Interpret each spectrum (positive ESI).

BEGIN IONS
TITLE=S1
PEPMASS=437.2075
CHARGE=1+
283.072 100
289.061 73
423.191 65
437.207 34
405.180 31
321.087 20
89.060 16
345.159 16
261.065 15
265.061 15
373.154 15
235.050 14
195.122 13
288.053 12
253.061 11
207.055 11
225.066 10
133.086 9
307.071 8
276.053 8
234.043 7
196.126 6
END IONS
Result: [M+H]+ of C25H28N2O5; a weak lead is COC(=O)c1cccc2nc3c(C(=O)C(CCCCC(C)C)C(=O)OC)cccc3nc12 or something close to it. Likely class: Diazanaphthalenes. Observed at 11.4 min.
Peaks:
195.122 = C8H19O5+
207.055 = C13H7N2O+
225.066 = C13H9N2O2+
253.061 = C14H9N2O3+
261.065 = C16H9N2O2+
265.061 = C15H9N2O3+
283.072 = C15H11N2O4+
307.071 = C17H11N2O4+
321.087 = C18H13N2O4+
345.159 = C22H21N2O2+ (loss of C3H8O3)
373.154 = C23H21N2O3+ (loss of C2H8O2)
405.180 = C24H25N2O4+ (loss of CH4O)
423.191 = C24H27N2O5+ (loss of CH2)
437.207 = C25H29N2O5+ (precursor)
Possible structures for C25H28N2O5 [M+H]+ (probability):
COC(=O)c1cccc2nc3c(C(=O)C(CCCCC(C)C)C(=O)OC)cccc3nc12, p=0.05
Oxo-streptophenazine G, CCC(C)CCCC(C(=O)OC)C(=O)c1cccc2nc3c(C(=O)OC)cccc3nc12, p=0.05
something else, p=0.90

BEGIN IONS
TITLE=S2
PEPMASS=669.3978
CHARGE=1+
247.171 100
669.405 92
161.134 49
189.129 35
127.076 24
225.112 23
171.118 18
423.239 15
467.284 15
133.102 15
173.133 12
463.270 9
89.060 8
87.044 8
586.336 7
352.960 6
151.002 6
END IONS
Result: Fragments with one fitting formula: 173.133 C13H17+, 89.060 C4H9O2+, 87.044 C4H7O2+. No confident formula. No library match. Observed at 11.4 min.

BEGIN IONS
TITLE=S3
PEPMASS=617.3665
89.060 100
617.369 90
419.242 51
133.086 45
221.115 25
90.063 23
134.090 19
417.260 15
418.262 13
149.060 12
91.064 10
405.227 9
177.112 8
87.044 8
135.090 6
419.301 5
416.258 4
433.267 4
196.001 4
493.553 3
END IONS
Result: Tentative composition C33H54NaO9+. Observed at 11.5 min.
Peaks:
87.044 = C4H7O2+
149.060 = C9H9O2+
221.115 = C11H18NaO3+
405.227 = C23H33O6+
417.260 = C23H38NaO5+
419.301 = C22H43O7+
617.369 = C33H54NaO9+ (precursor)

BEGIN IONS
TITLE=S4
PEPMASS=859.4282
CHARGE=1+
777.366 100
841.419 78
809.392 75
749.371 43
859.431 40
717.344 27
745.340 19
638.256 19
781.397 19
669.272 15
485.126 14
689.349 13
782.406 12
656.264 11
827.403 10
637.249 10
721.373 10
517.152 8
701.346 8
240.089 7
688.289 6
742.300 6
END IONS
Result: Mass differences fit H2O to 841.419, CH4O to 827.403. No confident formula. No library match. Observed at 11.5 min.

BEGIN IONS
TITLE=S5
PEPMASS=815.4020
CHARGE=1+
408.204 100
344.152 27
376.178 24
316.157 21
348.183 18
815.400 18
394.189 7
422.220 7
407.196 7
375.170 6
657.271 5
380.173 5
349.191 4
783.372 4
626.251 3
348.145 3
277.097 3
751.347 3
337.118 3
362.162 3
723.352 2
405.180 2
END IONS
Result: Tentative composition C48H55N4O8+. Observed at 11.5 min.
Peaks:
316.157 = C21H20N2O+•
344.152 = C22H20N2O2+•
348.183 = C22H24N2O2+•
349.191 = C22H25N2O2+
375.170 = C23H23N2O3+
376.178 = C23H24N2O3+•
407.196 = C24H27N2O4+
408.204 = C24H28N2O4+•
657.271 = C39H37N4O6+
783.372 = C47H51N4O7+ (loss of CH4O)
815.400 = C48H55N4O8+ (precursor)

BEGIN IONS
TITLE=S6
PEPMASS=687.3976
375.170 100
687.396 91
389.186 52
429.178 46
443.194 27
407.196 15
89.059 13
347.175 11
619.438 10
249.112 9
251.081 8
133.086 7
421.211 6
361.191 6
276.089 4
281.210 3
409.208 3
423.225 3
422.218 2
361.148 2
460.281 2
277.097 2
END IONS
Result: Fragments with one fitting formula: 133.086 C6H13O3+, 89.059 C4H9O2+. No confident formula. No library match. Observed at 11.5 min.

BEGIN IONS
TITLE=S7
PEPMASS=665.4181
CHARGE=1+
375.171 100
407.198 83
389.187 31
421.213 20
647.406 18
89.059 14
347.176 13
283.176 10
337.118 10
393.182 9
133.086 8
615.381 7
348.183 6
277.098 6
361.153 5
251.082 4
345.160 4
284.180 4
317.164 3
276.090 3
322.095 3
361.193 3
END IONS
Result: Mass differences fit H2O to 647.406. Fragments with one fitting formula: 133.086 C6H13O3+, 89.059 C4H9O2+. No confident formula. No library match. Observed at 11.5 min.

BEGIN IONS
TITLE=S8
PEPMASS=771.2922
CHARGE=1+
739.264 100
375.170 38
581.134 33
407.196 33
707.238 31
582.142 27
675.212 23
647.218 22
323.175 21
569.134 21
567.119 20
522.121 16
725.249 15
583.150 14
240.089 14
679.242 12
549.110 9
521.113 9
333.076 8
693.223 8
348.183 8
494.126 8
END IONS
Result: Mass differences fit CH4O to 739.264, C2H6O to 725.249. No confident formula. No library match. Observed at 11.5 min.

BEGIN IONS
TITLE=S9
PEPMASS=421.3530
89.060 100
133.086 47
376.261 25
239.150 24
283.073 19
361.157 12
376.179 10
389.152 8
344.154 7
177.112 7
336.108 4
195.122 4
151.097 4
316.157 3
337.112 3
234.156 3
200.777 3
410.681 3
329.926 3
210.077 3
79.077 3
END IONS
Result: Tentative composition C23H49O6+. This ion alone may not settle the call. Observed at 11.5 min.
Peaks:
195.122 = C8H19O5+
239.150 = C10H23O6+

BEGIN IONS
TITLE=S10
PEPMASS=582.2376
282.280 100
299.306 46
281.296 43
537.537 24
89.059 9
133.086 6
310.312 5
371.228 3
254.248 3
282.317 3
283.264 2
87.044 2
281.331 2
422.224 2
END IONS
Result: Fragments with one fitting formula: 133.086 C6H13O3+, 89.059 C4H9O2+. No confident formula. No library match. Observed at 11.5 min.

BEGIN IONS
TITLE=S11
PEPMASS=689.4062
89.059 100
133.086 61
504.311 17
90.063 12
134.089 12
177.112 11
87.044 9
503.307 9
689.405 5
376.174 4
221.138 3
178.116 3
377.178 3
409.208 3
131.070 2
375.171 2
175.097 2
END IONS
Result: Fragments with one fitting formula: 133.086 C6H13O3+, 89.059 C4H9O2+, 87.044 C4H7O2+. No confident formula. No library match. Observed at 11.5 min.

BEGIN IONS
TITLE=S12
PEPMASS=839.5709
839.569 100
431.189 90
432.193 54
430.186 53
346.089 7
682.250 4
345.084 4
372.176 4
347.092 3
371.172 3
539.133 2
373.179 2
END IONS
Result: Tentative composition C41H84NaO15+. This ion alone may not settle the call. Observed at 11.5 min.

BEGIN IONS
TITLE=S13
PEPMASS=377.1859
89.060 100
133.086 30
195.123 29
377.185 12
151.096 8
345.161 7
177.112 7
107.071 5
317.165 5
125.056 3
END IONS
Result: Fragments with one fitting formula: 133.086 C6H13O3+, 107.071 C4H11O3+, 89.060 C4H9O2+. Ranked ion formulas (unconfirmed): C15H29N4O5S+ 0.14. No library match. Observed at 11.6 min.

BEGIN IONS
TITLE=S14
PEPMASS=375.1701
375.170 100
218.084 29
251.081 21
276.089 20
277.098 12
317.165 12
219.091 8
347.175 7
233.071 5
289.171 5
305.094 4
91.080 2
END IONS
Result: Ion C23H23N2O3+, likely [M+H]+ of C23H22N2O3; structure open. Observed at 11.6 min.
Peaks:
218.084 = C15H10N2+•
219.091 = C15H11N2+
233.071 = C15H9N2O+
251.081 = C15H11N2O2+
276.089 = C17H12N2O2+•
277.098 = C17H13N2O2+ (loss of C6H10O)
317.165 = C21H21N2O+ (loss of C2H2O2)
347.175 = C22H23N2O2+ (loss of CO)
375.170 = C23H23N2O3+ (precursor)

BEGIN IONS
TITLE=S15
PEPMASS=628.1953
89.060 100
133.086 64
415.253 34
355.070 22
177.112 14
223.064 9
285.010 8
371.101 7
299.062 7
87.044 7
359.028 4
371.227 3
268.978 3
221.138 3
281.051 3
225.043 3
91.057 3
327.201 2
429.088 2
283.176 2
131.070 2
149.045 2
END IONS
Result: Reads as siloxane background ion. This scan alone may not settle the call. Observed at 11.6 min.

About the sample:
Species: Amycolatopsis japonicum
Acquired on: Orbitrap ID-X
Study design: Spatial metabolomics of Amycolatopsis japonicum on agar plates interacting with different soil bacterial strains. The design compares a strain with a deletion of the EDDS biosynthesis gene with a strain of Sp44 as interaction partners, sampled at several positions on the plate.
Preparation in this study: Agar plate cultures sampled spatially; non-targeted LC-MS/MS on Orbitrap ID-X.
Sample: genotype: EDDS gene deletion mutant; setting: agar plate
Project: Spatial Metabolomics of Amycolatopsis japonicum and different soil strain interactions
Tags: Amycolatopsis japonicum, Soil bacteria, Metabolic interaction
